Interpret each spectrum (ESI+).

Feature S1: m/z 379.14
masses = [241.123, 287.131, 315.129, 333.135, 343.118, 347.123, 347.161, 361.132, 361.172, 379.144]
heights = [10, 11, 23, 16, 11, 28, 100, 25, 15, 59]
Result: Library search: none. No confident formula. tR 4.4 min.

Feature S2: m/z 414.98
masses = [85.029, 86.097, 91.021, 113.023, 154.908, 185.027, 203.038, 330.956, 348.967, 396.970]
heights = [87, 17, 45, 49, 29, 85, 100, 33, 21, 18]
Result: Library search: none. No confident formula. Fragments with one fitting formula: 113.023 C5H5O3+, 86.097 C5H12N+, 85.029 C4H5O2+. Possible markers: 86.097 (leucine or isoleucine immonium). tR 4.5 min.

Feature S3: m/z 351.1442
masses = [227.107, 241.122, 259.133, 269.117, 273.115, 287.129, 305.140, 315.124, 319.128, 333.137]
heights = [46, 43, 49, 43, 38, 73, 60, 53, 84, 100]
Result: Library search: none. No confident formula. tR 4.5 min.

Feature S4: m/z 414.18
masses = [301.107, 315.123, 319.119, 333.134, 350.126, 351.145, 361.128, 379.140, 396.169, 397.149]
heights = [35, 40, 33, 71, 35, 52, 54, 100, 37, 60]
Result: Reads as metal adduct ion. This scan alone may not settle the call. tR 4.5 min.

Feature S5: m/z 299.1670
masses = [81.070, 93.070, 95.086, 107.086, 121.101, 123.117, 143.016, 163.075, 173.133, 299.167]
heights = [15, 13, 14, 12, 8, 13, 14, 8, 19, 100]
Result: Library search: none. No confident formula. Fragments with one fitting formula: 123.117 C9H15+, 121.101 C9H13+, 107.086 C8H11+, 95.086 C7H11+, 93.070 C7H9+, 81.070 C6H9+. tR 4.5 min.

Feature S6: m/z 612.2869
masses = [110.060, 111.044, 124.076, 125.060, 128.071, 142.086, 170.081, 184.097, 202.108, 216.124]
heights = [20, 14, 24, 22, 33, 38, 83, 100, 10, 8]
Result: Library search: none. No confident formula. Fragments with one fitting formula: 170.081 C8H12NO3+, 142.086 C7H12NO2+, 128.071 C6H10NO2+, 125.060 C7H9O2+, 124.076 C7H10NO+, 111.044 C6H7O2+, 110.060 C6H8NO+. tR 4.5 min.

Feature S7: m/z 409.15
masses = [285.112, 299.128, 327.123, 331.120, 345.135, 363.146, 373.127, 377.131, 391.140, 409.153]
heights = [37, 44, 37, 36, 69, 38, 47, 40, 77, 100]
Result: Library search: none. No confident formula. tR 4.5 min.

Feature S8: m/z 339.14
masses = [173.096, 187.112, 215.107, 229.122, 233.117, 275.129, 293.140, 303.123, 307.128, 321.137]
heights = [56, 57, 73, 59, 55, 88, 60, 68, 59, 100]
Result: Probably not a sample metabolite as such: calcium adduct ion, CaC17H28O2Cl+. tR 4.6 min.

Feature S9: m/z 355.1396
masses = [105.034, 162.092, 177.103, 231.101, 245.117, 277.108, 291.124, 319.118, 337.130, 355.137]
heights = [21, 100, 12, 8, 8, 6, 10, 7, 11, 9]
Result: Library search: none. No confident formula. tR 4.6 min.

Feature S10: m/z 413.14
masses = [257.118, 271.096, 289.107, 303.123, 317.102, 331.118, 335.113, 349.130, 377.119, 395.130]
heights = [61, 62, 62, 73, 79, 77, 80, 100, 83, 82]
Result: Probably not a sample metabolite as such: calcium adduct ion, CaC14H31NO8S+. tR 4.6 min.

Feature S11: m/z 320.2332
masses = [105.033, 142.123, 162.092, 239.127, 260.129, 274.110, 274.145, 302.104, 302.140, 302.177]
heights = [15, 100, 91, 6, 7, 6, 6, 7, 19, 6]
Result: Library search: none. No confident formula. Fragments with one fitting formula: 142.123 C8H16NO+. tR 4.6 min.

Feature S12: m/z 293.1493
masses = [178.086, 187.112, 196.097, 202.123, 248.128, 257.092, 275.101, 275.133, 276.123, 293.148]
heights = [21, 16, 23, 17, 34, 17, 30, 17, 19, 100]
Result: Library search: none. No confident formula. tR 4.7 min.

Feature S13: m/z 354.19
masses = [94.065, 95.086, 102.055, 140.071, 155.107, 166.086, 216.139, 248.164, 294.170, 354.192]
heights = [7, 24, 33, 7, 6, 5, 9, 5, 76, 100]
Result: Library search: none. No confident formula. Fragments with one fitting formula: 155.107 C9H15O2+, 140.071 C7H10NO2+, 102.055 C4H8NO2+, 95.086 C7H11+, 94.065 C6H8N+. tR 4.7 min.

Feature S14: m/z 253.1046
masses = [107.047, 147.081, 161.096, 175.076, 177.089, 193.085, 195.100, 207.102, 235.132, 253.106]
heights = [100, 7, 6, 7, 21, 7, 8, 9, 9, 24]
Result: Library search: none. No confident formula. tR 4.7 min.

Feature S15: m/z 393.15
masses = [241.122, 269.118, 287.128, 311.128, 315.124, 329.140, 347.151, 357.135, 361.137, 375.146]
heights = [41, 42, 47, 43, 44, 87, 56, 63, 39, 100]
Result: Probably not a sample metabolite as such: calcium adduct ion, CaC15H31NO6S+. tR 4.8 min.

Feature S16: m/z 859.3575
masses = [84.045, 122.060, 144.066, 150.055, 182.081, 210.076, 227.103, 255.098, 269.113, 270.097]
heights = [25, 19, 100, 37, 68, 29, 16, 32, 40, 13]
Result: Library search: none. No confident formula. Fragments with one fitting formula: 144.066 C6H10NO3+, 122.060 C7H8NO+, 84.045 C4H6NO+. Possible markers: 84.045 (glutamate or glutamine fragment). tR 4.8 min.

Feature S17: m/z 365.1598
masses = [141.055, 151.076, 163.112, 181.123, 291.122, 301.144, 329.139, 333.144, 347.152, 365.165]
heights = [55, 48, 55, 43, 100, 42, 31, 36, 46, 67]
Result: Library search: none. No confident formula. Fragments with one fitting formula: 163.112 C11H15O+, 151.076 C9H11O2+, 141.055 C7H9O3+. tR 4.9 min.

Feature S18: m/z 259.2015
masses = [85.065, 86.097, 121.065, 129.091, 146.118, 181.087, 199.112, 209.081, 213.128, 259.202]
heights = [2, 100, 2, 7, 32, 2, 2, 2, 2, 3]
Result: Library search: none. No confident formula. Fragments with one fitting formula: 146.118 C7H16NO2+, 129.091 C7H13O2+, 86.097 C5H12N+. Possible markers: 86.097 (leucine or isoleucine immonium). tR 4.9 min.

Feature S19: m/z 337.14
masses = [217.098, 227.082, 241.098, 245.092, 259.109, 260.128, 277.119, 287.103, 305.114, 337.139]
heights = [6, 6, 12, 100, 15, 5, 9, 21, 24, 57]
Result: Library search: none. No confident formula. tR 4.9 min.

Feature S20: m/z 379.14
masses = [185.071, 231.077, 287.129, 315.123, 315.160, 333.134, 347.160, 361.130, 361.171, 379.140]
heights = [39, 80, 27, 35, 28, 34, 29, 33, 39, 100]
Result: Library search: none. No confident formula. tR 4.9 min.

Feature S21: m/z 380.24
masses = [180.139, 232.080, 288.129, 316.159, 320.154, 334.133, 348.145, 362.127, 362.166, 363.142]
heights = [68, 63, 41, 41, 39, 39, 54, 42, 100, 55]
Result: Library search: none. No confident formula. tR 4.9 min.

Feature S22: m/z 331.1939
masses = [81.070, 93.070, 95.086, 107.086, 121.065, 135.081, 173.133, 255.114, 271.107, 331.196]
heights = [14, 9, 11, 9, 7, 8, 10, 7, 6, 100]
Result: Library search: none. No confident formula. Fragments with one fitting formula: 173.133 C13H17+, 121.065 C8H9O+, 107.086 C8H11+, 95.086 C7H11+, 93.070 C7H9+, 81.070 C6H9+. tR 4.9 min.

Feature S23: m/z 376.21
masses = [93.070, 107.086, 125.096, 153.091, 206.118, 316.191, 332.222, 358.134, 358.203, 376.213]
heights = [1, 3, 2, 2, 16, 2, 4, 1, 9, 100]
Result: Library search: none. No confident formula. Fragments with one fitting formula: 125.096 C8H13O+, 107.086 C8H11+, 93.070 C7H9+. tR 5.0 min.

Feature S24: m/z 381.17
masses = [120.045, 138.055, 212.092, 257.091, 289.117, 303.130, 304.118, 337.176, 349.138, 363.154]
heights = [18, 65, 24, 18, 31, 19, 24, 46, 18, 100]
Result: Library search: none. No confident formula. Fragments with one fitting formula: 138.055 C7H8NO2+. tR 5.0 min.

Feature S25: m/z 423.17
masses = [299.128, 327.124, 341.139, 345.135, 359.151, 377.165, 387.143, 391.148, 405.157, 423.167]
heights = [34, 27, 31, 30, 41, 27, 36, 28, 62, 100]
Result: Probably not a sample metabolite as such: calcium adduct ion, CaC17H34NO6Cl+. tR 5.0 min.

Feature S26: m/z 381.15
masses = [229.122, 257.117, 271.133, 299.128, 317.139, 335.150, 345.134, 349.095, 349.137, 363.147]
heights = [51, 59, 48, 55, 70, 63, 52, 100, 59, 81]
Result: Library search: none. No confident formula. tR 5.0 min.

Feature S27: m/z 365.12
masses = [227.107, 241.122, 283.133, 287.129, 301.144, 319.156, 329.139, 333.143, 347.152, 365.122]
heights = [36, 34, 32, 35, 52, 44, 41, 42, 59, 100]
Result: Probably not a sample metabolite as such: calcium adduct ion, CaC16H25N2O3S+. tR 5.1 min.

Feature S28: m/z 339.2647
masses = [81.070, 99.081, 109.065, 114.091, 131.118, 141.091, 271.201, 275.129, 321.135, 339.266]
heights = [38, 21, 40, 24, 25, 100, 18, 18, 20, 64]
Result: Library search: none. No confident formula. Fragments with one fitting formula: 141.091 C8H13O2+, 131.118 C6H15N2O+, 114.091 C6H12NO+, 109.065 C7H9O+, 99.081 C6H11O+, 81.070 C6H9+. tR 5.1 min.

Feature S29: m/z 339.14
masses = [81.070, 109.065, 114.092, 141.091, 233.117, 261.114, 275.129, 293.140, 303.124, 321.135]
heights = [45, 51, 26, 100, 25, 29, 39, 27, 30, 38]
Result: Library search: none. No confident formula. Fragments with one fitting formula: 141.091 C8H13O2+, 114.092 C6H12NO+, 109.065 C7H9O+, 81.070 C6H9+. tR 5.1 min.

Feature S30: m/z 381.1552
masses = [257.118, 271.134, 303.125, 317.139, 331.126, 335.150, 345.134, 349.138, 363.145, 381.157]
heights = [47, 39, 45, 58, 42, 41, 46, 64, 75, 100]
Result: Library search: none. No confident formula. tR 5.1 min.

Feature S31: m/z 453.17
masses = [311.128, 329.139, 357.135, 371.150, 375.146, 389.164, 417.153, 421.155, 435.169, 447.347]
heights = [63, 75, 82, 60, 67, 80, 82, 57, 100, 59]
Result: Reads as metal adduct ion. tR 5.1 min.

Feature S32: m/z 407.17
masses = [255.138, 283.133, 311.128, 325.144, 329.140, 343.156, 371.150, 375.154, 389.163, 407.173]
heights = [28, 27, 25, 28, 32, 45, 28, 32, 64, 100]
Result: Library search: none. No confident formula. tR 5.2 min.

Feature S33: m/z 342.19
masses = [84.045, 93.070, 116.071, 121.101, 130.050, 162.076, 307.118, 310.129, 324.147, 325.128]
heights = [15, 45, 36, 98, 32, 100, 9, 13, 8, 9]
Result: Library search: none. No confident formula. Fragments with one fitting formula: 162.076 C6H12NO4+, 130.050 C5H8NO3+, 121.101 C9H13+, 116.071 C5H10NO2+, 93.070 C7H9+, 84.045 C4H6NO+. tR 5.2 min.

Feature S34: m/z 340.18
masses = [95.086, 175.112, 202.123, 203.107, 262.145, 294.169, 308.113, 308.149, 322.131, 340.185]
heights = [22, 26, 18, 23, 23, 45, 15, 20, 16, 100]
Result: Probably not a sample metabolite as such: calcium adduct ion, CaC16H30NO4+. tR 5.2 min.

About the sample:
Source given for the study: environmental samples
Mass spectrometer: Q Exactive
This injection: method: C18 reverse phase, positive ESI, Q Exactive; latitude and longitude as deposited: 34.85 N, 121.44 W; extract: PPL solid-phase extraction, methanol elution; material: seawater dissolved organic matter
Title: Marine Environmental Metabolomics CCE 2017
